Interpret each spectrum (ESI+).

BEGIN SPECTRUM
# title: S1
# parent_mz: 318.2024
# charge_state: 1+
159.1127 ... 999 [C7H15N2O2+]; 187.1076 ... 210 [C8H15N2O3+]; 173.1284 ... 183 [C8H17N2O2+]; 86.0969 ... 161 [C5H12N+]; 114.0915 ... 93 [C6H12NO+]
87.0558 ... 92 [C3H7N2O+]; 201.1232 ... 48 [C9H17N2O3+]; 132.1019 ... 41 [C6H14NO2+]; 205.1181 ... 31; 118.0864 ... 15
231.1700 ... 14
END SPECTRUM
Ion C14H28N3O5+, likely [M+H]+ of C14H27N3O5; structure open. Likely class: Carboxylic acids and derivatives. (p = 0.98). Eluted at 192 s.
Ranked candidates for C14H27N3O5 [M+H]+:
Ser-Val-Leu, CC(C)CC(NC(=O)C(NC(=O)C(N)CO)C(C)C)C(=O)O, p=0.25
Ser-Val-Ile, CCC(C)C(NC(=O)C(NC(=O)C(N)CO)C(C)C)C(=O)O, p=0.12
not listed, p=0.63

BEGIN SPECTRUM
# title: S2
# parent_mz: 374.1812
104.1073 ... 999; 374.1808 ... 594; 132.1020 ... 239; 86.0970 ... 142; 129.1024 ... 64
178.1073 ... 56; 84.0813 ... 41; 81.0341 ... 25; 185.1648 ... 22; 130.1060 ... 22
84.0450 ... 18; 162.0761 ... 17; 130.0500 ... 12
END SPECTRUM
Fragments with one fitting formula: 132.1020 C6H14NO2+, 104.1073 C5H14NO+, 86.0970 C5H12N+. Ranked ion formulas (unconfirmed): C17H28NO8+ (score 0.63, explains 84%). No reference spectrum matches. Eluted at 193 s.

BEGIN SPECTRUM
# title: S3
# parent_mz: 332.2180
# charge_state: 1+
173.1285 ... 999 [C8H17N2O2+]; 201.1234 ... 233 [C9H17N2O3+]; 101.0714 ... 143 [C4H9N2O+]; 86.0970 ... 99 [C5H12N+]; 187.1442 ... 84 [C9H19N2O2+]
128.1072 ... 79 [C7H14NO+]; 129.1024 ... 70 [C6H13N2O+]; 84.0450 ... 33; 120.0810 ... 28; 84.0814 ... 27
215.1390 ... 25; 132.1020 ... 21; 231.1702 ... 21; 155.1179 ... 18; 110.0967 ... 13
142.1227 ... 11; 219.1336 ... 11
END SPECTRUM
Ion C15H30N3O5+, likely [M+H]+ of C15H29N3O5; structure open. (p = 0.97). Eluted at 195 s.
Ranked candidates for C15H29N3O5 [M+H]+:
Thr-Val-Leu, CC(C)CC(NC(=O)C(NC(=O)C(N)C(C)O)C(C)C)C(=O)O, p=0.21
Thr-Val-Ile, CCC(C)C(NC(=O)C(NC(=O)C(N)C(C)O)C(C)C)C(=O)O, p=0.09
not listed, p=0.70

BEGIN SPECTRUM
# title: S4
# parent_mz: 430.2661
86.0970 ... 999 [C5H12N+]; 84.0814 ... 350 [C5H10N+]; 147.0764 ... 253 [C5H11N2O3+]; 129.1024 ... 216 [C6H13N2O+]; 185.1285 ... 161 [C9H17N2O2+]
130.0500 ... 145 [C5H8NO3+]; 133.0609 ... 144 [C4H9N2O3+]; 157.1336 ... 140 [C8H17N2O+]; 143.1179 ... 139 [C7H15N2O+]; 246.1448 ... 115 [C10H20N3O4+]
136.0757 ... 112 [C8H10NO+]; 171.1128 ... 107 [C8H15N2O2+]; 186.1237 ... 102 [C8H16N3O2+]; 84.0450 ... 95 [C4H6NO+]; 120.0810 ... 82 [C8H10N+]
101.0714 ... 62 [C4H9N2O+]; 260.1606 ... 62 [C11H22N3O4+]; 132.1020 ... 55 [C6H14NO2+]; 104.1074 ... 53 [C5H14NO+]; 242.1500 ... 50 [C11H20N3O3+]
229.1181 ... 42 [C10H17N2O4+]; 116.0709 ... 42 [C5H10NO2+]; 200.1027 ... 41 [C8H14N3O3+]; 283.1453 ... 40 [C17H19N2O2+]; 214.1183 ... 37
243.1339 ... 37; 102.0554 ... 37; 169.0973 ... 36; 299.2089 ... 34; 228.1339 ... 29
197.1284 ... 27; 141.1022 ... 27; 183.0766 ... 24; 197.1651 ... 24; 87.0559 ... 22
281.1972 ... 22
END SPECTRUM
Ion C19H36N5O6+, likely [M+H]+ of C19H35N5O6; structure open. (p = 0.89). Eluted at 197 s.

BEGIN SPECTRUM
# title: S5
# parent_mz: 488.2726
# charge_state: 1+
86.0970 ... 999 [C5H12N+]; 84.0814 ... 321 [C5H10N+]; 201.1234 ... 291 [C9H17N2O3+]; 129.1024 ... 272 [C6H13N2O+]; 143.1179 ... 259 [C7H15N2O+]
229.1183 ... 247 [C10H17N2O4+]; 171.1128 ... 210 [C8H15N2O2+]; 147.0764 ... 165 [C5H11N2O3+]; 300.1555 ... 156 [C13H22N3O5+]; 157.1336 ... 146 [C8H17N2O+]
130.0500 ... 128 [C5H8NO3+]; 84.0450 ... 122 [C4H6NO+]; 185.1286 ... 104 [C9H17N2O2+]; 104.1074 ... 95 [C5H14NO+]; 197.1285 ... 94 [C10H17N2O2+]
242.1498 ... 93 [C11H20N3O3+]; 215.1389 ... 89 [C10H19N2O3+]; 185.1647 ... 82 [C10H21N2O+]; 187.1076 ... 82 [C8H15N2O3+]; 102.0554 ... 71 [C4H8NO2+]
229.1535 ... 70; 243.1337 ... 68 [C11H19N2O4+]; 183.1128 ... 68 [C9H15N2O2+]; 132.1020 ... 63 [C6H14NO2+]; 226.1187 ... 60 [C10H16N3O3+]
213.1597 ... 57 [C11H21N2O2+]; 133.0607 ... 56 [C4H9N2O3+]; 187.0718 ... 51 [C7H11N2O4+]; 215.1038 ... 49 [C9H15N2O4+]; 286.1394 ... 48 [C12H20N3O5+]
189.1233 ... 48 [C8H17N2O3+]; 260.1605 ... 48 [C11H22N3O4+]; 244.1291 ... 46 [C10H18N3O4+]; 129.0659 ... 43 [C5H9N2O2+]; 159.0765 ... 43 [C6H11N2O3+]
101.0714 ... 42 [C4H9N2O+]
END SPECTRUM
Ion C21H38N5O8+, likely [M+H]+ of C21H37N5O8; structure open. (p = 0.79). Eluted at 197 s.

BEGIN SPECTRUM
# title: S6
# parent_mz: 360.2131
86.0970 ... 999 [C5H12N+]; 183.1128 ... 609 [C9H15N2O2+]; 132.1020 ... 565 [C6H14NO2+]; 201.1234 ... 520 [C9H17N2O3+]; 215.1391 ... 246 [C10H19N2O3+]
118.0865 ... 234 [C5H12NO2+]; 84.0450 ... 202 [C4H6NO+]; 197.1286 ... 188 [C10H17N2O2+]; 102.0554 ... 160 [C4H8NO2+]; 229.1179 ... 117 [C10H17N2O4+]
211.1079 ... 105 [C10H15N2O3+]; 84.0814 ... 104 [C5H10N+]; 129.1024 ... 90 [C6H13N2O+]; 138.0913 ... 78 [C8H12NO+]; 156.1020 ... 72 [C8H14NO2+]
87.1002 ... 70; 120.0810 ... 70 [C8H10N+]; 116.0709 ... 53 [C5H10NO2+]; 213.1235 ... 52 [C10H17N2O3+]; 243.1337 ... 50 [C11H19N2O4+]
217.1343 ... 50 [C13H17N2O+]; 225.1236 ... 46 [C11H17N2O3+]; 155.1178 ... 44 [C8H15N2O+]; 231.1705 ... 38; 129.0659 ... 37
141.0657 ... 31; 245.1290 ... 27; 130.0501 ... 26; 131.1180 ... 25; 243.1538 ... 24
88.0398 ... 21; 170.1173 ... 20; 228.1344 ... 20; 148.0602 ... 20; 103.0394 ... 20
169.1336 ... 19
END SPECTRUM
[M+H]+ of C16H29N3O6; a weak lead is Glu-Val-Ile, CCC(C)C(NC(=O)C(NC(=O)C(N)CCC(=O)O)C(C)C)C(=O)O or something close to it. (p = 0.52). Eluted at 198 s.
Ranked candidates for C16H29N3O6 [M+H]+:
Glu-Val-Ile, CCC(C)C(NC(=O)C(NC(=O)C(N)CCC(=O)O)C(C)C)C(=O)O, p=0.25
Glu-Val-Leu, CC(C)CC(NC(=O)C(NC(=O)C(N)CCC(=O)O)C(C)C)C(=O)O, p=0.13
not listed, p=0.62

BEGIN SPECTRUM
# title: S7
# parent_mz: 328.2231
116.0709 ... 999 [C5H10NO2+]; 86.0970 ... 577 [C5H12N+]; 185.1648 ... 545 [C10H21N2O+]; 229.1546 ... 476 [C11H21N2O3+ loss of C5H9NO]; 215.1390 ... 293 [C10H19N2O3+]
213.1597 ... 193 [C11H21N2O2+]; 183.1492 ... 153 [C10H19N2O+]; 328.2225 ... 98 [precursor]; 211.1440 ... 73 [C11H19N2O2+]; 169.1335 ... 72 [C9H17N2O+]
197.1284 ... 57 [C10H17N2O2+]; 84.0813 ... 48 [C5H10N+]; 129.1024 ... 42 [C6H13N2O+]; 84.0450 ... 21; 98.0604 ... 16
120.0810 ... 12; 132.1019 ... 10
END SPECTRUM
Ion C16H30N3O4+, likely [M+H]+ of C16H29N3O4; structure open. (p = 0.99). Eluted at 199 s.
Ranked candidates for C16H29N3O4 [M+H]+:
Val-Leu-Pro, CC(C)CC(NC(=O)C(N)C(C)C)C(=O)N1CCCC1C(=O)O, p=0.30
Val-Ile-Pro, CCC(C)C(NC(=O)C(N)C(C)C)C(=O)N1CCCC1C(=O)O, p=0.11
Diprotin B, CC(C)CC(NC(=O)C1CCCN1C(=O)C(N)C(C)C)C(=O)O, p=0.06
Leu-Val-Pro, CC(C)CC(N)C(=O)NC(C(=O)N1CCCC1C(=O)O)C(C)C, p=0.03
CCC(C)C(NC(=O)C1CCCN1C(=O)C(N)C(C)C)C(=O)O, p=0.03
not listed, p=0.47

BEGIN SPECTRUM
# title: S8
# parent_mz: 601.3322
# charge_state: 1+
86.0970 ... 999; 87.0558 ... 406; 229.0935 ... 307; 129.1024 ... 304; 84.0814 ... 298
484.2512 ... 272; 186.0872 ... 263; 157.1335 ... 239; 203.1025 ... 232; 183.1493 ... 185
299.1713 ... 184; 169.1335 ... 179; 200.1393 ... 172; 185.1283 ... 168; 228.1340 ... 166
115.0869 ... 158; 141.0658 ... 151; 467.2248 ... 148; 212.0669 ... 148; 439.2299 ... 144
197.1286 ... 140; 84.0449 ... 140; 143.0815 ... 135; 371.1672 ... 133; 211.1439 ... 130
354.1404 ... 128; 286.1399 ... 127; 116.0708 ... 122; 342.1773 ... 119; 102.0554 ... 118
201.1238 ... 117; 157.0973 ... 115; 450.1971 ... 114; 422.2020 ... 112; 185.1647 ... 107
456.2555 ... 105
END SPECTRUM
Fragments with one fitting formula: 169.1335 C9H17N2O+, 157.1335 C8H17N2O+, 157.0973 C7H13N2O2+, 143.0815 C6H11N2O2+, 141.0658 C6H9N2O2+, 129.1024 C6H13N2O+, 116.0708 C5H10NO2+, 115.0869 C5H11N2O+, 102.0554 C4H8NO2+, 87.0558 C3H7N2O+, 86.0970 C5H12N+, 84.0814 C5H10N+, 84.0449 C4H6NO+. Formula: undetermined. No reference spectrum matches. Eluted at 201 s.

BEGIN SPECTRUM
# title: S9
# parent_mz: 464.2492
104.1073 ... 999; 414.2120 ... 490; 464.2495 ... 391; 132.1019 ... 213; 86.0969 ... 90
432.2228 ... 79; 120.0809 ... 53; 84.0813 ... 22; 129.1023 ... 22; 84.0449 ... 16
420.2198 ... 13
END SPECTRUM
Ranked ion formulas (unconfirmed): C21H38NO10+ (score 0.86, explains 93%). If C21H38NO10+: peaks explained: 432.2228 C20H34NO9+, 414.2120 C20H32NO8+. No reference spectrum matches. Eluted at 203 s.

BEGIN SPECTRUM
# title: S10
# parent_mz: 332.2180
173.1285 ... 999 [C8H17N2O2+]; 86.0970 ... 639 [C5H12N+]; 201.1233 ... 410 [C9H17N2O3+]; 187.1441 ... 368 [C9H19N2O2+]; 215.1391 ... 283 [C10H19N2O3+]
128.1071 ... 226 [C7H14NO+]; 219.1338 ... 225 [C9H19N2O4+]; 233.1494 ... 194 [C10H21N2O4+ loss of C5H9NO]; 142.1227 ... 183 [C8H16NO+]; 101.0714 ... 112 [C4H9N2O+]
132.1020 ... 99 [C6H14NO2+]; 152.1070 ... 89 [C9H14NO+]; 129.1024 ... 80 [C6H13N2O+]; 314.2073 ... 66 [C15H28N3O4+ loss of H2O]; 120.0810 ... 60 [C8H10N+]
155.1179 ... 57 [C8H15N2O+]; 183.1129 ... 53 [C9H15N2O2+]; 197.1284 ... 52 [C10H17N2O2+]; 169.1335 ... 52 [C9H17N2O+]; 118.0865 ... 49 [C5H12NO2+]
84.0814 ... 48 [C5H10N+]; 84.0450 ... 47 [C4H6NO+]; 125.1075 ... 44 [C7H13N2+]; 138.0914 ... 38; 229.1182 ... 33
111.0919 ... 21; 332.2182 ... 19 [precursor]; 136.0757 ... 18; 185.1649 ... 18; 102.0554 ... 16
243.1338 ... 15; 87.1002 ... 15; 130.0501 ... 14; 183.0770 ... 14; 187.1712 ... 14
116.0706 ... 13
END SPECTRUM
Ion C15H30N3O5+, likely [M+H]+ of C15H29N3O5; structure open. (p = 0.96). Eluted at 203 s.
Ranked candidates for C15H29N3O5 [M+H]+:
Thr-Val-Leu, CC(C)CC(NC(=O)C(NC(=O)C(N)C(C)O)C(C)C)C(=O)O, p=0.20
Thr-Val-Ile, CCC(C)C(NC(=O)C(NC(=O)C(N)C(C)O)C(C)C)C(=O)O, p=0.14
not listed, p=0.66

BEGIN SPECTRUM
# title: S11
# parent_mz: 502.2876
86.0970 ... 999 [C5H12N+]; 229.1182 ... 245 [C10H17N2O4+]; 300.1552 ... 234 [C13H22N3O5+]; 157.1336 ... 208 [C8H17N2O+]; 185.1285 ... 156 [C9H17N2O2+]
243.1337 ... 151 [C11H19N2O4+]; 147.0764 ... 143 [C5H11N2O3+]; 215.1390 ... 130 [C10H19N2O3+]; 143.1179 ... 124 [C7H15N2O+]; 104.1074 ... 119 [C5H14NO+]
201.1233 ... 119 [C9H17N2O3+]; 84.0814 ... 111 [C5H10N+]; 129.1023 ... 105 [C6H13N2O+]; 260.1604 ... 102 [C11H22N3O4+]; 171.1127 ... 101 [C8H15N2O2+]
130.0500 ... 87 [C5H8NO3+]; 197.1284 ... 78 [C10H17N2O2+]; 84.0450 ... 76 [C4H6NO+]; 185.1647 ... 70 [C10H21N2O+]; 102.0553 ... 61 [C4H8NO2+]
213.1598 ... 57 [C11H21N2O2+]; 201.0871 ... 56 [C8H13N2O4+]; 203.1026 ... 52 [C8H15N2O4+]; 385.2457 ... 47 [C18H33N4O5+]; 132.1020 ... 47 [C6H14NO2+]
242.1499 ... 45 [C11H20N3O3+]; 183.1128 ... 44 [C9H15N2O2+]; 173.0922 ... 43 [C7H13N2O3+]; 314.1702 ... 40; 196.1445 ... 38
214.1549 ... 36; 203.1389 ... 35; 148.0603 ... 35; 171.1491 ... 32; 187.1077 ... 31
199.1806 ... 29
END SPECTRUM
Ion formula probably C22H40N5O8+. (p = 0.62). Eluted at 206 s.

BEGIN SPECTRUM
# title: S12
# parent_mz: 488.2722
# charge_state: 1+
86.0970 ... 999 [C5H12N+]; 129.1024 ... 255 [C6H13N2O+]; 84.0814 ... 225 [C5H10N+]; 84.0450 ... 107 [C4H6NO+]; 201.1233 ... 106 [C9H17N2O3+]
243.1336 ... 105 [C11H19N2O4+]; 102.0553 ... 98 [C4H8NO2+]; 197.1284 ... 97 [C10H17N2O2+]; 258.1079 ... 91 [C10H16N3O5+]; 215.1390 ... 90 [C10H19N2O3+]
171.1128 ... 89 [C8H15N2O2+]; 143.1179 ... 86 [C7H15N2O+]; 229.1182 ... 84 [C10H17N2O4+]; 157.1335 ... 83 [C8H17N2O+]; 187.0715 ... 79 [C7H11N2O4+]
228.1342 ... 77 [C10H18N3O3+]; 242.1498 ... 72 [C11H20N3O3+]; 104.1074 ... 72 [C5H14NO+]; 129.0659 ... 71 [C5H9N2O2+]; 187.1076 ... 70 [C8H15N2O3+]
157.0973 ... 68 [C7H13N2O2+]; 185.1286 ... 68 [C9H17N2O2+]; 132.1020 ... 67 [C6H14NO2+]; 286.1397 ... 57 [C12H20N3O5+]; 183.1127 ... 57 [C9H15N2O2+]
147.0764 ... 56 [C5H11N2O3+]; 185.1648 ... 54 [C10H21N2O+]; 159.0766 ... 48 [C6H11N2O3+]; 187.1439 ... 47 [C9H19N2O2+]; 130.0500 ... 47 [C5H8NO3+]
357.1760 ... 45; 300.1550 ... 41 [C13H22N3O5+]; 101.0713 ... 40; 213.1597 ... 39; 214.1548 ... 35
171.1490 ... 33
END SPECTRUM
Ion C21H38N5O8+, likely [M+H]+ of C21H37N5O8; structure open. (p = 0.80). Eluted at 207 s.

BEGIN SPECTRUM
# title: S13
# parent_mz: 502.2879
86.0970 ... 999 [C5H12N+]; 143.1179 ... 189 [C7H15N2O+]; 171.1127 ... 182 [C8H15N2O2+]; 185.1648 ... 124 [C10H21N2O+]; 157.1335 ... 120 [C8H17N2O+]
185.1286 ... 115 [C9H17N2O2+]; 104.1074 ... 113 [C5H14NO+]; 242.1499 ... 109 [C11H20N3O3+]; 129.1024 ... 102 [C6H13N2O+]; 215.1388 ... 102 [C10H19N2O3+]
300.1554 ... 101 [C13H22N3O5+]; 201.1234 ... 99 [C9H17N2O3+]; 243.1333 ... 95; 132.1020 ... 92 [C6H14NO2+]; 84.0814 ... 92 [C5H10N+]
213.1597 ... 89 [C11H21N2O2+]; 84.0450 ... 88 [C4H6NO+]; 197.1286 ... 81 [C10H17N2O2+]; 229.1181 ... 79 [C10H17N2O4+]; 187.1078 ... 73 [C8H15N2O3+]
270.1809 ... 65 [C13H24N3O3+]; 102.0554 ... 59 [C4H8NO2+]; 196.1444 ... 47 [C10H18N3O+]; 256.1657 ... 46 [C12H22N3O3+]; 147.0764 ... 43 [C5H11N2O3+]
148.0603 ... 41 [C5H10NO4+]; 215.1037 ... 41 [C9H15N2O4+]; 131.1180 ... 41 [C6H15N2O+]; 130.0500 ... 40 [C5H8NO3+]; 314.1715 ... 40
101.0714 ... 40; 214.1549 ... 39; 201.0872 ... 35; 171.1489 ... 35; 261.1442 ... 35
116.0709 ... 34
END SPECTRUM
Ion formula probably C22H40N5O8+. (p = 0.62). Eluted at 214 s.

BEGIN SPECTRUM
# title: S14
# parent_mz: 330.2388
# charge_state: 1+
86.0970 ... 999 [C5H12N+]; 185.1648 ... 884 [C10H21N2O+]; 213.1597 ... 351 [C11H21N2O2+]; 231.1703 ... 107 [C11H23N2O3+ loss of C5H9NO]; 171.1492 ... 55 [C9H19N2O+]
217.1547 ... 46 [C10H21N2O3+]; 330.2383 ... 38 [precursor]; 118.0865 ... 31; 84.0813 ... 27; 129.1024 ... 26
84.0450 ... 15; 132.1020 ... 13
END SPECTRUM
[M+H]+ of C16H31N3O4; a weak lead is Ile-Val-Val, CCC(C)C(N)C(=O)NC(C(=O)NC(C(=O)O)C(C)C)C(C)C or something close to it. Likely class: Polypeptides. (p = 0.52). Eluted at 214 s.
Ranked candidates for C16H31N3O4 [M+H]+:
Ile-Val-Val, CCC(C)C(N)C(=O)NC(C(=O)NC(C(=O)O)C(C)C)C(C)C, p=0.22
Leu-Val-Val, CC(C)CC(N)C(=O)NC(C(=O)NC(C(=O)O)C(C)C)C(C)C, p=0.19
Val-Leu-Val, CC(C)CC(NC(=O)C(N)C(C)C)C(=O)NC(C(=O)O)C(C)C, p=0.03
not listed, p=0.56

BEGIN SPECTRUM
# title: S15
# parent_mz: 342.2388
86.0970 ... 999 [C5H12N+]; 116.0708 ... 822 [C5H10NO2+]; 199.1805 ... 521 [C11H23N2O+]; 227.1753 ... 185 [C12H23N2O2+]; 229.1545 ... 40
84.0813 ... 23; 129.1023 ... 21
END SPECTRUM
[M+H]+ of C17H31N3O4; a weak lead is Ile-Ile-Pro, CCC(C)C(N)C(=O)NC(C(=O)N1CCCC1C(=O)O)C(C)CC or something close to it. Likely class: Carboxylic acids and derivatives. (p = 0.53). Eluted at 215 s.
Ranked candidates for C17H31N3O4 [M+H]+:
Ile-Ile-Pro, CCC(C)C(N)C(=O)NC(C(=O)N1CCCC1C(=O)O)C(C)CC, p=0.25
Ile-Leu-Pro, CCC(C)C(N)C(=O)NC(CC(C)C)C(=O)N1CCCC1C(=O)O, p=0.08
Leu-Ile-Pro, CCC(C)C(NC(=O)C(N)CC(C)C)C(=O)N1CCCC1C(=O)O, p=0.05
Leu-Leu-Pro, CC(C)CC(N)C(=O)NC(CC(C)C)C(=O)N1CCCC1C(=O)O, p=0.05
not listed, p=0.57

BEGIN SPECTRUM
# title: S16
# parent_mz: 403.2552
86.0970 ... 999 [C5H12N+]; 143.1179 ... 268 [C7H15N2O+]; 129.1024 ... 244 [C6H13N2O+]; 173.1284 ... 234 [C8H17N2O2+]; 201.1233 ... 200 [C9H17N2O3+]
215.1390 ... 181 [C10H19N2O3+]; 132.1020 ... 175 [C6H14NO2+]; 187.1440 ... 173 [C9H19N2O2+]; 104.1074 ... 169 [C5H14NO+]; 187.1078 ... 167 [C8H15N2O3+]
272.1602 ... 153 [C12H22N3O4+]; 233.1494 ... 122 [C10H21N2O4+]; 171.1128 ... 118 [C8H15N2O2+]; 203.1391 ... 112 [C9H19N2O3+]; 189.1233 ... 92 [C8H17N2O3+]
247.1289 ... 89 [C10H19N2O5+]; 157.0972 ... 62 [C7H13N2O2+]; 103.0394 ... 62 [C4H7O3+]; 385.2461 ... 61 [C18H33N4O5+ loss of H2O]; 233.1136 ... 56 [C9H17N2O5+]
105.1107 ... 56; 159.0765 ... 56 [C6H11N2O3+]; 219.1338 ... 53 [C9H19N2O4+]; 84.0450 ... 48 [C4H6NO+]; 84.0813 ... 48 [C5H10N+]
157.1334 ... 46 [C8H17N2O+]; 215.1044 ... 44; 89.0603 ... 38; 229.1182 ... 38; 254.1500 ... 38
272.1243 ... 37; 120.0810 ... 37; 231.1702 ... 34; 118.0865 ... 32; 88.0398 ... 32
173.0926 ... 32
END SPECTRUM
Ion formula probably C18H35N4O6+. (p = 0.60). Eluted at 216 s.

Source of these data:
Source given for the study: environmental samples
Acquired on: Q Exactive
Method: positive mode
Setting: sea foam
Extract: PPL solid-phase extraction
Material: seawater dissolved organic matter
Study: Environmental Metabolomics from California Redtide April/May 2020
